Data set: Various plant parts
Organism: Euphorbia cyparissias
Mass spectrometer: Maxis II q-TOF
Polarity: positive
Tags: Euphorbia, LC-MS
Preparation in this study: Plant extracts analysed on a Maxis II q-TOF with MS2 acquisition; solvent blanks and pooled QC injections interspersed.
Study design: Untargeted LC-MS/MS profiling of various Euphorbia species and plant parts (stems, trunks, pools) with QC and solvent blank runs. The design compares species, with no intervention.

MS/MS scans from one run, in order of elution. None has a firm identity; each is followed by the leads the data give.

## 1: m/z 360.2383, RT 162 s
79.056 32 C6H7+
81.071 37 C6H9+
93.070 41 C7H9+
95.085 35 C7H11+
119.084 36 C9H11+
159.116 39 C12H15+
163.076 52 C10H11O2+
167.106 46 C10H15O2+
171.103 29
189.112 39 C9H17O4+
235.166 29 C15H23O2+
274.190 33
275.198 30
292.205 100
Annotation?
Ion formula C18H34NO6+; adduct and structure open.

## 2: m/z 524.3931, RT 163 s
109.101 33 C8H13+
133.102 15
135.117 17 C10H15+
147.116 15 C11H15+
149.097 16 C10H13O+
189.166 17
203.186 17
329.247 58
437.342 23
471.336 29
473.358 48
489.358 100 C30H49O5+ (loss of H2O + NH3)
490.364 26
507.371 23 C30H51O6+ (loss of NH3)
Annotation?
Ion formula probably C30H54NO6+.

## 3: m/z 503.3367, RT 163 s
109.065 13 C7H9O+
109.103 37
123.119 14
133.104 19
149.135 19
151.113 13 C10H15O+
193.124 26 C12H17O2+
451.317 27
467.314 46 C30H43O4+ (loss of 2 H2O)
468.326 21
469.335 30
485.324 85 C30H45O5+ (loss of H2O)
486.334 33
503.338 100 C30H47O6+ (precursor)
Identity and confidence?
Ion formula probably C30H47O6+.

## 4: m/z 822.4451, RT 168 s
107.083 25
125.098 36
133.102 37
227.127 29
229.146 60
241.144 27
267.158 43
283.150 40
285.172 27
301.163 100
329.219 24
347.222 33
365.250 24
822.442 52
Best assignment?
No annotation.

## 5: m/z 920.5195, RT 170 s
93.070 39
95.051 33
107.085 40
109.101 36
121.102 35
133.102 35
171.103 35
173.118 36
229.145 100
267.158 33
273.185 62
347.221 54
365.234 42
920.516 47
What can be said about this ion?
Low-mass fragments fit 109.101 C8H13+, 95.051 C6H7O+, 93.070 C7H9+.

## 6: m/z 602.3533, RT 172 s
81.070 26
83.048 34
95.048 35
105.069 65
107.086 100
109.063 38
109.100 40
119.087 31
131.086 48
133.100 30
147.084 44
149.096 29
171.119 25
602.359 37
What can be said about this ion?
Low-mass fragments fit 107.086 C8H11+.

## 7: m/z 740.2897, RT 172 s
105.033 14 C7H5O+
139.075 6 C8H11O2+
147.086 6
175.076 11 C11H11O2+
231.100 7 C14H15O3+
291.117 7 C23H15+
341.134 14
359.149 29 C20H23O6+
377.154 8
401.159 11 C22H25O7+
419.170 9
479.191 100 C24H31O10+
480.194 16
601.235 16
What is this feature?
[M+NH4]+ of C38H42O14; probably Kansuinine B, C=C1C(OC(=O)c2ccccc2)C(O)C(=O)C(C)(C)C2OC2C(C)C(=O)C2(OC(C)=O)C(C1OC(=O)c1ccccc1)C(OC(C)=O)C(C)(O)C2O or a near isomer.
Structure candidates for C38H42O14 [M+NH4]+, most likely first: Kansuinine B, C=C1C(OC(=O)c2ccccc2)C(O)C(=O)C(C)(C)C2OC2C(C)C(=O)C2(OC(C)=O)C(C1OC(=O)c1ccccc1)C(OC(C)=O)C(C)(O)C2O: 0.30; kansuinin C, C=C1C(OC(=O)c2ccccc2)C(O)C(=O)C(C)(C)C2OC2C(C)C(=O)C2(O)C(C1OC(=O)c1ccccc1)C(OC(C)=O)C(C)(O)C2OC(C)=O: 0.06; none of these: 0.64

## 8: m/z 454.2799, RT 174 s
93.070 17 C7H9+
107.084 20 C8H11+
109.065 23 C7H9O+
121.065 16 C8H9O+
131.086 30 C10H11+
133.100 19
143.083 25
145.099 39 C11H13+
147.117 22 C11H15+
149.095 19 C10H13O+
157.097 18
175.112 17 C12H15O+
437.329 19
454.277 100 C24H40NO7+ (precursor)
What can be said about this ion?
Ion formula probably C24H40NO7+.

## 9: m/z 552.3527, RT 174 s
109.102 79 C8H13+
121.103 85
131.085 65 C10H11+
133.100 97
147.114 60
157.100 60 C12H13+
179.109 73
201.150 70
229.147 79
355.245 79 C20H35O5+
483.302 63
517.317 100 C30H45O7+ (loss of H2O + NH3)
535.327 64 C30H47O8+ (loss of NH3)
552.347 72 C30H50NO8+ (precursor)
Identity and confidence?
Ion formula probably C30H50NO8+.

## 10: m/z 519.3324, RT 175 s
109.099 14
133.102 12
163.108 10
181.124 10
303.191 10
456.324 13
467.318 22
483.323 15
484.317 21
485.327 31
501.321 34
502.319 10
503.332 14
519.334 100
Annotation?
Ion formula probably C30H47O7+.

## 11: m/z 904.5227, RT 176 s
95.048 61 C6H7O+
109.067 100
131.087 48
135.081 44 C9H11O+
151.077 50
157.100 38 C12H13+
227.132 72
229.141 99 C12H21O4+
241.141 73 C13H21O4+
255.167 41
273.187 66
291.197 39
365.229 72
904.526 47 C49H78NO12S+ (precursor)
Best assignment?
Ion formula probably C49H78NO12S+. This scan alone may not settle the call.

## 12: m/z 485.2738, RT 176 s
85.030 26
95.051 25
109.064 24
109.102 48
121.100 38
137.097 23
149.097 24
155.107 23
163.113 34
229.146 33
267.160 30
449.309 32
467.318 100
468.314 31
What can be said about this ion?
Low-mass fragments fit 109.102 C8H13+, 95.051 C6H7O+.

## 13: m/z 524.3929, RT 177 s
107.086 19 C8H11+
109.101 21 C8H13+
123.079 19 C8H11O+
123.116 21 C9H15+
159.115 22
189.165 17 C14H21+
207.175 22 C14H23O+
329.246 82
437.342 21
455.356 32
471.346 31 C30H47O4+ (loss of 2 H2O + NH3)
473.357 70
489.356 100 C30H49O5+ (loss of H2O + NH3)
490.359 19
Annotation?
Ion formula probably C30H54NO6+.

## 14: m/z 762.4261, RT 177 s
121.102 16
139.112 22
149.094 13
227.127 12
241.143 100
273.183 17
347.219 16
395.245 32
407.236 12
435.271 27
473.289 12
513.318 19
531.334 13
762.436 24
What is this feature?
Unknown.

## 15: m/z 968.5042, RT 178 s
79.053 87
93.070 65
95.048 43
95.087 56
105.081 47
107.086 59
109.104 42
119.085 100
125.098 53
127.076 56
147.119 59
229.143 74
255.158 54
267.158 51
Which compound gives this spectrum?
Low-mass fragments fit 125.098 C8H13O+, 95.087 C7H11+.

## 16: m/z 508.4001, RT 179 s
109.102 13 C8H13+
149.134 12
159.114 17
181.123 21 C11H17O2+
203.176 13
329.245 40
330.251 12
437.335 20
455.352 74 C30H47O3+ (loss of 2 H2O + NH3)
456.356 13
473.362 100 C30H49O4+ (loss of H2O + NH3)
474.353 12 C29H48NO4+ (loss of CH6O)
491.371 91 C30H51O5+ (loss of NH3)
492.374 16
What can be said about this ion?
Ion formula probably C30H54NO5+.

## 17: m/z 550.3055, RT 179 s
91.040 100 C3H7O3+
107.086 48 C8H11+
109.067 54
109.101 80 C8H13+
119.086 49 C9H11+
133.102 96
135.085 64
137.097 57 C9H13O+
145.048 85 C6H9O4+
161.094 49
163.060 53 C6H11O5+
229.146 50
241.138 54
273.183 82 C18H25O2+
Annotation?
Ion formula probably C29H44NO9+. This scan alone may not settle the call.

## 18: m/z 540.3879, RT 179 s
95.085 15 C7H11+
107.086 18 C8H11+
109.101 16 C8H13+
121.101 20
133.103 18
207.177 20
329.248 18
453.332 15
471.348 16
487.347 15
489.358 100
490.358 25
505.349 32 C30H49O6+ (loss of H2O + NH3)
523.365 31 C30H51O7+ (loss of NH3)
Best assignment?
Ion C30H54NO7+, likely [M+NH4]+ of C30H50O7; structure open. This scan alone may not settle the call.

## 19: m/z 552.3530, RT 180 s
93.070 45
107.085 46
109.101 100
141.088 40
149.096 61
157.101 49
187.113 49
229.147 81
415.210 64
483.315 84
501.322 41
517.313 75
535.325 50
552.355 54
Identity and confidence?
Formula candidates: C30H50NO8+ (90% of fragment height). Under C30H50NO8+: main product ions: 535.325 C30H47O8+, 517.313 C30H45O7+, 187.113 C13H15O+, 157.101 C12H13+, 149.096 C10H13O+, 109.101 C8H13+, 107.085 C8H11+, 93.070 C7H9+. Neutral losses: NH3 to 535.325, H2O + NH3 to 517.313.

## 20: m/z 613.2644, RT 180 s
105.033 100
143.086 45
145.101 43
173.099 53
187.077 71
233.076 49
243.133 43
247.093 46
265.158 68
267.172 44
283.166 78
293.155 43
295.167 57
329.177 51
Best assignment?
Formula candidates: C28H46NaO11S+ (100% of fragment height).

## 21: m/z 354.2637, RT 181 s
145.103 13
151.111 10 C10H15O+
157.102 15 C12H13+
173.132 13 C13H17+
225.166 9 C17H21+
241.195 22 C18H25+
243.176 16 C17H23O+
273.221 23 C19H29O+ (loss of CH7NO3)
283.207 24 C20H27O+ (loss of H9NO3)
301.215 100 C20H29O2+ (loss of 2 H2O + NH3)
302.219 28
319.189 11
319.230 26 C20H31O3+ (loss of H2O + NH3)
337.208 10
Best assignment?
Ion C20H36NO4+, likely [M+NH4]+ of C20H32O4; structure open.

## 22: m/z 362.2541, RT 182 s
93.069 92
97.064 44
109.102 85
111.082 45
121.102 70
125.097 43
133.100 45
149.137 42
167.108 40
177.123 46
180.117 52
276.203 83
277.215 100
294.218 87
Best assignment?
Ion formula probably C18H36NO6+. This scan alone may not settle the call.

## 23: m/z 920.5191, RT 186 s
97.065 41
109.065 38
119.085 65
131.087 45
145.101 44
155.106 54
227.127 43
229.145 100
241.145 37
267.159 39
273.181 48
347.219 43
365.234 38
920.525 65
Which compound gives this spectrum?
No annotation.

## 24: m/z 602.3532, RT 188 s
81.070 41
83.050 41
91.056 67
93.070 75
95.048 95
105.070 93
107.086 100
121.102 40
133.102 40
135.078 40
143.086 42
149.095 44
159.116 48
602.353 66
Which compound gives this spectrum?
No annotation.

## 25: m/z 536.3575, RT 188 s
109.101 45 C8H13+
121.102 19
147.117 30 C11H15+
165.129 26 C11H17O+
193.122 17 C12H17O2+
275.200 25 C18H27O2+
303.196 40 C19H27O3+
449.301 26
467.316 70
483.313 35 C30H43O5+ (loss of 2 H2O + NH3)
485.326 100
486.330 19
501.319 80 C30H45O6+ (loss of H2O + NH3)
519.330 97 C30H47O7+ (loss of NH3)
Annotation?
Ion C30H50NO7+, likely [M+NH4]+ of C30H46O7; structure open.

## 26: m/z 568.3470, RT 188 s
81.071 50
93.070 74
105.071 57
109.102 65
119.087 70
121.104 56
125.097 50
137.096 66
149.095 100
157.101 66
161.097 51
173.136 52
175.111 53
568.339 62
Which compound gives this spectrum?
Low-mass fragments fit 109.102 C8H13+, 81.071 C6H9+.

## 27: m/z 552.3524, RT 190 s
109.101 72 C8H13+
125.096 36 C8H13O+
137.096 47 C9H13O+
145.101 41 C11H13+
149.096 38 C10H13O+
161.095 36 C11H13O+
189.127 39 C13H17O+
201.146 57 C11H21O3+
229.149 59
355.247 58 C20H35O5+
415.212 45
483.309 100
499.306 35 C30H43O6+ (loss of 2 H2O + NH3)
517.320 53 C30H45O7+ (loss of H2O + NH3)
Which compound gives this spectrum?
Ion formula probably C30H50NO8+.

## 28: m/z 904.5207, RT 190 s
93.072 40 C7H9+
97.067 42
105.069 48 C8H9+
119.086 54 C9H11+
131.086 43 C10H11+
147.119 38 C8H19S+
229.144 97 C12H21O4+
241.141 72 C13H21O4+
273.186 100
289.180 62
307.183 38
347.220 65 C21H31O4+
365.228 66
519.325 38
What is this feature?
Ion formula probably C49H78NO12S+. This scan alone may not settle the call.

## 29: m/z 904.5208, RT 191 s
95.050 27 C6H7O+
107.085 42 C8H11+
117.070 32 C9H9+
119.086 28 C9H11+
131.084 32 C10H11+
155.107 27 C9H15O2+
185.132 34 C14H17+
215.144 39
227.130 39
229.145 80
241.144 35 C13H21O4+
273.183 100 C18H25O2+
291.197 32
365.237 54 C18H37O5S+
Which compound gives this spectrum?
Ion formula probably C49H78NO12S+. This scan alone may not settle the call.
